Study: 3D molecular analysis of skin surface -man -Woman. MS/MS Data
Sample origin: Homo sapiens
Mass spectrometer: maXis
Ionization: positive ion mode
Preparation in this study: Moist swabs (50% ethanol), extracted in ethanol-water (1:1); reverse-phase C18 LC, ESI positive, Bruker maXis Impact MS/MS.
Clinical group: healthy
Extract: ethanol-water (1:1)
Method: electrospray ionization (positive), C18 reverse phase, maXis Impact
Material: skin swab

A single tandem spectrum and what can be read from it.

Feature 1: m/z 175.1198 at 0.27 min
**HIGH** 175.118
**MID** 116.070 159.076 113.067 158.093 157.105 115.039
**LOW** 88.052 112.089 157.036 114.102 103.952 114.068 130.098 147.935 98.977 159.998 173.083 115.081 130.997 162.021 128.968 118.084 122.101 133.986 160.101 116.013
[M+H]+ of C6H14N4O2; best candidate, uncertain: Arginine, NC(N)=NCCCC(N)C(=O)O.
